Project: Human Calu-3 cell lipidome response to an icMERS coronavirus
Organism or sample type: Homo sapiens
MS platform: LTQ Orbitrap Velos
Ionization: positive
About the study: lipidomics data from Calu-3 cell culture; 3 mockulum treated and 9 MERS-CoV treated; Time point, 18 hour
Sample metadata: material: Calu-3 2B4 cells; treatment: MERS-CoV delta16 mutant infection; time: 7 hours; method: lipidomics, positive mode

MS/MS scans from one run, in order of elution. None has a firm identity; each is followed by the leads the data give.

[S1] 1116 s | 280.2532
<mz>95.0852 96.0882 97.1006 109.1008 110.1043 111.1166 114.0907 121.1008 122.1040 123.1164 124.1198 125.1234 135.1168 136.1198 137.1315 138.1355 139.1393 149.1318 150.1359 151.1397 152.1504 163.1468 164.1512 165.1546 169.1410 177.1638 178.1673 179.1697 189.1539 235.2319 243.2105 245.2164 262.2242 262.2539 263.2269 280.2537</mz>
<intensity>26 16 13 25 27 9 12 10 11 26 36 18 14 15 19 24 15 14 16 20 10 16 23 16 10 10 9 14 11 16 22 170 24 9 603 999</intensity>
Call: Neutral losses: NH3 to 263.2269, H2O + NH3 to 245.2164.

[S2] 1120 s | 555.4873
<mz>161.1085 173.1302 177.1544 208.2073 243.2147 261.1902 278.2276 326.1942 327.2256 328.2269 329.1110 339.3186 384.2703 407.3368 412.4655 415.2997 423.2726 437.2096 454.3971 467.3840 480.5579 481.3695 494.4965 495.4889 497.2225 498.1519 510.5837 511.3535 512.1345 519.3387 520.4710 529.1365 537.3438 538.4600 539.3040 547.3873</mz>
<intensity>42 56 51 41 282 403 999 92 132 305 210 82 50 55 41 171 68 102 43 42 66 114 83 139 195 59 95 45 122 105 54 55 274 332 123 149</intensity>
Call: Best ion formula, uncertain: C36H63N2O2+. Much of the strong signal is not assigned to this ion.

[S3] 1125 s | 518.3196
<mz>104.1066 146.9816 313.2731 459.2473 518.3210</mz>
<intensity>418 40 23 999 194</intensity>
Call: Likely the lipid LPC 16:0 (C24H50NO7P, [M+Na]+).
Annotated peaks: 518.3210 = C24H50NNaO7P+ precursor; 459.2473 = C21H41NaO7P+ (C3H9N lost); 146.9816 = C2H5NaO4P+; 104.1066 = C5H14NO+

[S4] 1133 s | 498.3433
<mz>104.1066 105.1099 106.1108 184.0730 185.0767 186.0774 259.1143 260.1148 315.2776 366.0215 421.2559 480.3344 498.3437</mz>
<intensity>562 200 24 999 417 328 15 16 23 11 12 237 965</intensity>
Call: Best ion formula, uncertain: C24H51NO7P+. The selected precursor is its M+2 isotope peak.

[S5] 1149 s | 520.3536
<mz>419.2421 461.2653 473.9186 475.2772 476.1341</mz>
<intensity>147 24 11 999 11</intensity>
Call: Best ion formula, uncertain: C30H51NO4P+. A better scan would help confirm this. Much of the strong signal is not assigned to this ion.

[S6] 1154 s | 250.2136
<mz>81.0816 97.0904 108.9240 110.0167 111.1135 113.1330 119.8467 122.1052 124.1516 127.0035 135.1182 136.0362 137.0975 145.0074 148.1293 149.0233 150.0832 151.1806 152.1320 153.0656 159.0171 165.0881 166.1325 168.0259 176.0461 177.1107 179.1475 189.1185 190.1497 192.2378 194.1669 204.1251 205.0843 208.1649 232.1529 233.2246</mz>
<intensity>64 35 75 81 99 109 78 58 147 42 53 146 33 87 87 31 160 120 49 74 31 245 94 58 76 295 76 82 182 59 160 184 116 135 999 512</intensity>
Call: Best ion formula, uncertain: C14H29NNaO+. This ion alone may not settle the call.

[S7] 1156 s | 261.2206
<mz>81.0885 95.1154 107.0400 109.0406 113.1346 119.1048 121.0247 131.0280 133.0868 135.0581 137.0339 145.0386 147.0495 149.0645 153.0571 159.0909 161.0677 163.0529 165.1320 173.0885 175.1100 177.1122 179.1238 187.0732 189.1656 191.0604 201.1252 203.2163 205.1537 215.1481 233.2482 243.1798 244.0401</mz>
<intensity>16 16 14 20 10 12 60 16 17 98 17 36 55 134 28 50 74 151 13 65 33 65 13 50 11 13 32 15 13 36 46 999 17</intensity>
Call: Best ion formula, uncertain: C18H29O+. A better scan would help confirm this. Much of the strong signal is not assigned to this ion.

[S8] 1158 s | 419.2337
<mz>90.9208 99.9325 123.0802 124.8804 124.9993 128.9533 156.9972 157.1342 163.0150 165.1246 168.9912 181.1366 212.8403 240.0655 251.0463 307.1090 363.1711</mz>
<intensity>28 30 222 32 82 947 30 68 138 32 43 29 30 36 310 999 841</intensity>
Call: Ion C24H36O4P+, likely [M+H]+ of C24H35O4P; structure open. Class: Organic phosphoric acids and derivatives.
Possible structures for C24H35O4P [M+H]+ (probability): CC(C)(C)c1ccc(OP(=O)(O)Oc2ccccc2C(C)(C)C)c(C(C)(C)C)c1 0.08; CCCCOP(=O)(Oc1ccc(C(C)(C)C)cc1)Oc1ccc(C(C)(C)C)cc1 (in silico) 0.03; CC(C)(C)c1cc(C(C)(C)C)c(OP(=O)(O)Oc2ccccc2)c(C(C)(C)C)c1 (in silico) 0.03; other 0.86
Annotated peaks: 363.1711 = C20H28O4P+ (C4H8 lost); 307.1090 = C16H20O4P+; 251.0463 = C12H12O4P+; 163.0150 = C5H8O4P+; 124.9993 = C2H6O4P+; 123.0802 = C8H11O+

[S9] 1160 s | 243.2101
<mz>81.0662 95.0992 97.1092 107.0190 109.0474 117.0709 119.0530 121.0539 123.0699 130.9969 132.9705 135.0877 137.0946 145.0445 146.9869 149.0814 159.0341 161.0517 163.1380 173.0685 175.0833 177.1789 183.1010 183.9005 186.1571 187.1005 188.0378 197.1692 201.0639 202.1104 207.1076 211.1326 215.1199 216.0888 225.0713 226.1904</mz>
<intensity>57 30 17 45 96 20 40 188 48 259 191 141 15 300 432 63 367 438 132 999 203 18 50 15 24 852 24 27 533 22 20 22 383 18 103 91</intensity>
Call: Composition C18H27+; not identified further. A better scan would help confirm this. Much of the strong signal is not assigned to this ion.

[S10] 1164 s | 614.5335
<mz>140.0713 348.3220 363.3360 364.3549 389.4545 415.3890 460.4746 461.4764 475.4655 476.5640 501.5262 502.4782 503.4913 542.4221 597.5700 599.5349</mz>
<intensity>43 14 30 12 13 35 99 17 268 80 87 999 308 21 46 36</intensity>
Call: Likely inorganic or metal-containing ion. A better scan would help confirm this.

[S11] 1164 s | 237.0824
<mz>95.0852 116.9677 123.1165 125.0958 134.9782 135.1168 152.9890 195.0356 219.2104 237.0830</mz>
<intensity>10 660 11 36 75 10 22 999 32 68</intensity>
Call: Probably not a sample metabolite as such: calcium adduct ion, CaC8H21O3S+.

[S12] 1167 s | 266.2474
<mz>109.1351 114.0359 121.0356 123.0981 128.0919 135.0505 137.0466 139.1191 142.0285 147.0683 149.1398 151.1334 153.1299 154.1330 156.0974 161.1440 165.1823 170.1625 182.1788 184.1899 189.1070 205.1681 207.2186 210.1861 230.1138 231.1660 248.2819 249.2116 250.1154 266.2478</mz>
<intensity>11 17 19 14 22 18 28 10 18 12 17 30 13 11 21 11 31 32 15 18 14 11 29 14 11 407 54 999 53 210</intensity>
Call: Best ion formula, uncertain: C17H32NO+. A better scan would help confirm this. Much of the strong signal is not assigned to this ion.

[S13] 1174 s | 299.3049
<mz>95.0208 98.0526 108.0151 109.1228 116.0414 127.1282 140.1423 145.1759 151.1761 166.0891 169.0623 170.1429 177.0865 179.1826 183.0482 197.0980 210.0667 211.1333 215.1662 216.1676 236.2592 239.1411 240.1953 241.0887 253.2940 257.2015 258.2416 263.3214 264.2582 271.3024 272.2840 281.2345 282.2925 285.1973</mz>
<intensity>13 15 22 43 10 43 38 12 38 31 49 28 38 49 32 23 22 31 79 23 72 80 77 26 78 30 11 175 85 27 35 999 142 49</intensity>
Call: Composition C18H39N2O+; not identified further. A better scan would help confirm this.

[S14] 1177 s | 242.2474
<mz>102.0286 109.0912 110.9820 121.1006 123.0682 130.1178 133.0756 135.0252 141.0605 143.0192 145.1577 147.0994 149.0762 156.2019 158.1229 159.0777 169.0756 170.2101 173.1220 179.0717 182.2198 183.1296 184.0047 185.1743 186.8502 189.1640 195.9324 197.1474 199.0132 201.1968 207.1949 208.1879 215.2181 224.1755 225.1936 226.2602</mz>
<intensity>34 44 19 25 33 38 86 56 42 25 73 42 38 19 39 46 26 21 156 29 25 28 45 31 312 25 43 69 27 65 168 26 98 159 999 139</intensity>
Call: Best ion formula, uncertain: C15H32NO+. A better scan would help confirm this.

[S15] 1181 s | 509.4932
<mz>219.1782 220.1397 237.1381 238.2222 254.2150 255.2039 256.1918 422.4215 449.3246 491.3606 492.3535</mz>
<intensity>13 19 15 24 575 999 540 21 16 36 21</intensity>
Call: Best ion formula, uncertain: C32H63N2O2+. The selected precursor is its M+2 isotope peak.
